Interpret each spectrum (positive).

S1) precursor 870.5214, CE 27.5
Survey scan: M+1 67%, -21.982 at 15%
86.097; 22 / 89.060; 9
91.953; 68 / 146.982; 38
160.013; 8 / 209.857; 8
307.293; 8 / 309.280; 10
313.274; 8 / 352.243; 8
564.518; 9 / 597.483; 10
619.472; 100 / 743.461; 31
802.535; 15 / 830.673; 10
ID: Low-mass fragments fit 89.060 C4H9O2+, 86.097 C5H12N+. Possible markers: 86.097 (leucine or isoleucine immonium). Retention time: 472 s.

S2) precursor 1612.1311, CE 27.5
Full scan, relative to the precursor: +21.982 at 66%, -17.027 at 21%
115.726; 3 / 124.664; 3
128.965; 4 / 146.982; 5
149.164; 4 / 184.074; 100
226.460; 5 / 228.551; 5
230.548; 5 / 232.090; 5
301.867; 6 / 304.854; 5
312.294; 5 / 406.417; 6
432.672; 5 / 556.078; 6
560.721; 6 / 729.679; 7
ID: Probably PC 38:6, C46H80NO8P, as [2M+H]+. This ion alone may not settle the call. Retention time: 472 s.
Peak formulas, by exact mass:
  184.074 = C5H15NO4P+

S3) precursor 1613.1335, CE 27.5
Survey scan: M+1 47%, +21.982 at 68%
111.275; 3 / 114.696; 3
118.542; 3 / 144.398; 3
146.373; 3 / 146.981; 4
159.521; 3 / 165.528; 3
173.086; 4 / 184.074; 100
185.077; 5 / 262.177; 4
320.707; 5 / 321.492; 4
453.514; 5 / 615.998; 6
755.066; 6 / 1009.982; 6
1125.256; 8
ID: Probably PC 36:4;O, C44H80NO9P, as [2M+NH4]+. This ion alone may not settle the call. Retention time: 472 s.
Peak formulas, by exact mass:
  1125.256 = C77H158N3+
  453.514 = C30H65N2+
  262.177 = C11H24N3O4+

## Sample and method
Source: Mus musculus
MS platform: Thermo Q Exactive Orbitrap
Medium: linoleic acid-enriched diet
Treatment: dimethyl fumarate
Material: blood plasma
Sample: diet: LA; sample source: Plasma; chromatography: Reversed phase; Thermo Acclaim C30 (150 x 2.1mm,3um)
Study: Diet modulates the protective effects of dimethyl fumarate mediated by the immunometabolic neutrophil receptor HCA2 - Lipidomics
